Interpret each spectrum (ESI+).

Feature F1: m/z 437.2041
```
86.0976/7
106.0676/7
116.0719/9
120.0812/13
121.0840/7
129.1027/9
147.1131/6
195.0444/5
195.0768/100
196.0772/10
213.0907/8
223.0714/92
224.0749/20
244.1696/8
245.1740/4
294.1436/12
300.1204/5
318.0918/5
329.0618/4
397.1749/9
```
Best ion formula, uncertain: C20H29N4O7+. tR 2.5 min.
Fragment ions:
300.1204: C12H18N3O6+
244.1696: C16H22NO+
223.0714: C10H11N2O4+
195.0768: C9H11N2O3+
195.0444: C13H7O2+
147.1131: C6H15N2O2+
129.1027: C6H13N2O+
120.0812: C8H10N+
116.0719: C5H10NO2+
86.0976: C5H12N+

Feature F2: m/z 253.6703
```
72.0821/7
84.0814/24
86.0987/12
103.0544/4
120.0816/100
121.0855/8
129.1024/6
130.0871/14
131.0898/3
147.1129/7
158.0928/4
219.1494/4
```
Not annotated. tR 2.6 min.

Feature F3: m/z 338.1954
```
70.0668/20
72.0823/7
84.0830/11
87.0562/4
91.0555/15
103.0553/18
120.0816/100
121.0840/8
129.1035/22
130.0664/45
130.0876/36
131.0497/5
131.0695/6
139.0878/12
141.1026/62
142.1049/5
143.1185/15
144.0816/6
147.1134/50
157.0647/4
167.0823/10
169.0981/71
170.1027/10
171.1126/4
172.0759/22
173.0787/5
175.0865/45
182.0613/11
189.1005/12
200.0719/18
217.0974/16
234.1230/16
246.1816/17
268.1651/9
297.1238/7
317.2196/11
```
Fragments with one fitting formula: 147.1134 C6H15N2O2+, 144.0816 C10H10N+, 143.1185 C7H15N2O+, 141.1026 C7H13N2O+, 120.0816 C8H10N+. Often a marker: 120.0816 (phenylalanine immonium); isomers are possible. tR 2.7 min.

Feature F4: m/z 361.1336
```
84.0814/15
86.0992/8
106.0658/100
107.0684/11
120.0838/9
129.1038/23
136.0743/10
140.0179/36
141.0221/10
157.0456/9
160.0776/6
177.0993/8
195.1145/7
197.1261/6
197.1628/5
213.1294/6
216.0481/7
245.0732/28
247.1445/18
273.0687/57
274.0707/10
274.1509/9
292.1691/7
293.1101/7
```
Fragments with one fitting formula: 106.0658 C7H8N+, 84.0814 C5H10N+. tR 2.8 min.

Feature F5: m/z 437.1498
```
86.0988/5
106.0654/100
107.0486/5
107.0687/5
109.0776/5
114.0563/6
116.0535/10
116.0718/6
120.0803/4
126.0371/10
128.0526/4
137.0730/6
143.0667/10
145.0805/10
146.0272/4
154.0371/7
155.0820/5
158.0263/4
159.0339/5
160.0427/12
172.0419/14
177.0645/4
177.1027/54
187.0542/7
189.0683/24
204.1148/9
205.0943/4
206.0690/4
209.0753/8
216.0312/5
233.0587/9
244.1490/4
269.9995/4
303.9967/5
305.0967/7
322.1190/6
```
Fragments with one fitting formula: 155.0820 C7H11N2O2+, 106.0654 C7H8N+. tR 3.0 min.

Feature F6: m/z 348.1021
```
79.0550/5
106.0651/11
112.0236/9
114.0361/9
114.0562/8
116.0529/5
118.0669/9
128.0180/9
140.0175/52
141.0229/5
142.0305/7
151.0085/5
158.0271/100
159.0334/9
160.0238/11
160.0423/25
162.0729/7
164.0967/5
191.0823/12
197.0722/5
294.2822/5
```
Likely formula C16H17N3O4S ([M+H]+, ion C16H18N3O4S+). This scan alone may not settle the call. tR 3.5 min.
Fragment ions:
197.0722: C12H9N2O+
191.0823: C10H11N2O2+
160.0423: C6H10NO2S+
158.0271: C6H8NO2S+
140.0175: C6H6NOS+
116.0529: C5H10NS+
114.0562: C5H8NO2+
106.0651: C7H8N+
79.0550: C6H7+

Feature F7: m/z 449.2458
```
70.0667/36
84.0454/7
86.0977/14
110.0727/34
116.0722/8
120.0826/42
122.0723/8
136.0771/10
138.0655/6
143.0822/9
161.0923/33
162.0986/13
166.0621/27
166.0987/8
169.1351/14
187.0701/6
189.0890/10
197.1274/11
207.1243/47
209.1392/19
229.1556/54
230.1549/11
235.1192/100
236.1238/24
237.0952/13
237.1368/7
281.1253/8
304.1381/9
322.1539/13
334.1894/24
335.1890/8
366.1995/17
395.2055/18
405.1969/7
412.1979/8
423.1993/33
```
Reads as magnesium adduct ion (MgC17H37N4O8+). tR 3.5 min.

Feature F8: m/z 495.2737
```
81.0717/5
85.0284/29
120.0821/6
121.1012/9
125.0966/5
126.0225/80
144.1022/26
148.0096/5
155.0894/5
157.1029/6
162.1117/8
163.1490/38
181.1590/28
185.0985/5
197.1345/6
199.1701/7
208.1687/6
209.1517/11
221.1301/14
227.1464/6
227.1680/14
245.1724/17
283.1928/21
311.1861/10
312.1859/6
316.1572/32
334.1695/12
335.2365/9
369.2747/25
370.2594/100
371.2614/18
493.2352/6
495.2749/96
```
Likely formula C22H42N2O8S ([M+H]+, ion C22H43N2O8S+). tR 3.8 min.
Possible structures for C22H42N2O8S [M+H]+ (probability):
C[N+](C)(C)CC(CC(=O)[O-])OC(=O)CCCCCCCCCCCC(=O)NCCS(=O)(=O)O (in silico): 21%
none of these: 79%
Fragment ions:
495.2749: C22H43N2O8S+ precursor
370.2594: C20H36NO5+
335.2365: C16H35N2O3S+
334.1695: C15H28NO5S+
312.1859: C13H30NO5S+
311.1861: C17H27O5+
227.1680: C16H21N+•
227.1464: C13H23OS+
221.1301: C12H17N2O2+
199.1701: C12H23O2+
181.1590: C12H21O+
163.1490: C12H19+
155.0894: C9H15S+
144.1022: C7H14NO2+
126.0225: C2H8NO3S+
125.0966: C8H13O+
121.1012: C9H13+
120.0821: C8H10N+
85.0284: C4H5O2+

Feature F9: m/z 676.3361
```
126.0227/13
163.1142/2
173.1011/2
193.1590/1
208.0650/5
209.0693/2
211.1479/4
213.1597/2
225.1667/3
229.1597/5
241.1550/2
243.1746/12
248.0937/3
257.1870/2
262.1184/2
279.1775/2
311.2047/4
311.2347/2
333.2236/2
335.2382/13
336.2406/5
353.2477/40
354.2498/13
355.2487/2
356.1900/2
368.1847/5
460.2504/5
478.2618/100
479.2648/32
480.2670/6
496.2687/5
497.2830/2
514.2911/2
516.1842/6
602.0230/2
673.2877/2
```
Likely formula C32H53NO12S ([M+H]+, ion C32H54NO12S+). tR 4.0 min.
Possible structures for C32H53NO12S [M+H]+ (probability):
CC(CCC(=O)NCCS(=O)(=O)O)C1CCC2C3C(O)CC4CC(=O)CCC4(C)C3CC(OC3OC(CO)C(O)C(O)C3O)C12C (in silico): 7%
CC(CCC(=O)NCCS(=O)(=O)O)C1CCC2C3C(OC4OC(CO)C(O)C(O)C4O)CC4CC(=O)CCC4(C)C3CC(O)C12C (in silico): 3%
none of these: 90%
Fragment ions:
478.2618: C29H36NO5+
353.2477: C24H33O2+
335.2382: C24H31O+
243.1746: C17H23O+
229.1597: C16H21O+
208.0650: C7H14NO4S+
126.0227: C2H8NO3S+

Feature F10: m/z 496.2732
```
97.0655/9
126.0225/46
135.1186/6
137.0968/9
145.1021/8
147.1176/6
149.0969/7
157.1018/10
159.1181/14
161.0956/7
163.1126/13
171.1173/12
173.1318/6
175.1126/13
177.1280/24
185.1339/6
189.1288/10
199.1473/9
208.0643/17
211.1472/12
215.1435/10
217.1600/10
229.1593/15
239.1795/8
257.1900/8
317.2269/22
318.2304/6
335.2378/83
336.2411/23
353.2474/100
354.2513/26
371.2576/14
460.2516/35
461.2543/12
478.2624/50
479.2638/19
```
Likely formula C26H41NO6S ([M+H]+, ion C26H42NO6S+). tR 4.2 min.
Possible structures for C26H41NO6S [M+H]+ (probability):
CC(CCC(=O)NCCS(=O)(=O)O)C1CCC2C3C(O)CC4=CC(=O)CCC4(C)C3CCC12C: 17%
CC(CCC(=O)NCCS(=O)(=O)O)C1CCC2C3CCC4CC(=O)CCC4(C)C3=CC(O)C12C (in silico): 4%
none of these: 79%
Fragment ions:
478.2624: C26H40NO5S+
460.2516: C26H38NO4S+
335.2378: C24H31O+
317.2269: C24H29+
257.1900: C18H25O+
239.1795: C18H23+
229.1593: C16H21O+
217.1600: C15H21O+
215.1435: C15H19O+
208.0643: C7H14NO4S+
189.1288: C13H17O+
185.1339: C14H17+
177.1280: C12H17O+
175.1126: C12H15O+
171.1173: C13H15+
163.1126: C11H15O+
159.1181: C12H15+
157.1018: C12H13+
149.0969: C10H13O+
147.1176: C11H15+
145.1021: C11H13+
137.0968: C9H13O+
126.0225: C2H8NO3S+
97.0655: C6H9O+

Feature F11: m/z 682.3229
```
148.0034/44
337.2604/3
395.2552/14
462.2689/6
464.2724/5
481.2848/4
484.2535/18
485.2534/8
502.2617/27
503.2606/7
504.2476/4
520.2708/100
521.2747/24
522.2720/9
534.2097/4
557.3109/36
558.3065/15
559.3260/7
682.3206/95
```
Precursor loses C6H10O5 to 520.2708, C6H12O6 to 502.2617. tR 4.5 min.

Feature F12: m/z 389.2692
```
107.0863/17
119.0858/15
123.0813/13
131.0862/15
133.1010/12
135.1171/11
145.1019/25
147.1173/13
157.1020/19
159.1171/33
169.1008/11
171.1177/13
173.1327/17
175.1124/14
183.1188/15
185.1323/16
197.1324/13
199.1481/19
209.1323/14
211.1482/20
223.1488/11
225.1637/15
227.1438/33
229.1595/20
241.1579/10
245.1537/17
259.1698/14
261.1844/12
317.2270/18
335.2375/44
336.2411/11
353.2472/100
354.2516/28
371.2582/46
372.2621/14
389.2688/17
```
The ion is C24H37O4+. Class: Steroids and steroid derivatives. tR 4.6 min.
Fragment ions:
389.2688: C24H37O4+ precursor
371.2582: C24H35O3+
335.2375: C24H31O+
317.2270: C24H29+
259.1698: C17H23O2+
245.1537: C16H21O2+
229.1595: C16H21O+
227.1438: C16H19O+
225.1637: C17H21+
211.1482: C16H19+
209.1323: C16H17+
199.1481: C15H19+
197.1324: C15H17+
185.1323: C14H17+
175.1124: C12H15O+
173.1327: C13H17+
171.1177: C13H15+
159.1171: C12H15+
157.1020: C12H13+
147.1173: C11H15+
145.1019: C11H13+
135.1171: C10H15+
133.1010: C10H13+
131.0862: C10H11+
123.0813: C8H11O+
119.0858: C9H11+
107.0863: C8H11+

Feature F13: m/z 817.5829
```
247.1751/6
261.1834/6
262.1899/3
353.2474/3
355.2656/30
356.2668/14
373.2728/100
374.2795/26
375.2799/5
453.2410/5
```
The ion is C48H81O10+. This scan alone may not settle the call. tR 4.7 min.

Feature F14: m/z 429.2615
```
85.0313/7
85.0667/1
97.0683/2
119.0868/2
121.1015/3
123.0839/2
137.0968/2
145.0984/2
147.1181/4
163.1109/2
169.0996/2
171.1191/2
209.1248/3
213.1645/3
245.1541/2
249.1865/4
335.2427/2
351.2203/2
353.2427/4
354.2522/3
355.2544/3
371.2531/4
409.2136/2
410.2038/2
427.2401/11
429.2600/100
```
Fragments with one fitting formula: 137.0968 C9H13O+, 121.1015 C9H13+. tR 4.9 min.

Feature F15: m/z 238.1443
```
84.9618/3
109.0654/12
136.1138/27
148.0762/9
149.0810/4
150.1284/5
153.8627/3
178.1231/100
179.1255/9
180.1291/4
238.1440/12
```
Likely formula C13H19NO3 ([M+H]+, ion C13H20NO3+). tR 5.0 min.
Fragment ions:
238.1440: C13H20NO3+ precursor
178.1231: C11H16NO+
150.1284: C10H16N+
148.0762: C9H10NO+
109.0654: C7H9O+

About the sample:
Organism or sample type: Acinonyx jubatus
Mass spectrometer: maXis
Extract: 50% methanol
Treatment: diet transition phase 3
Material: feces
Method: C18 UHPLC, maXis Q-TOF, positive mode
Project: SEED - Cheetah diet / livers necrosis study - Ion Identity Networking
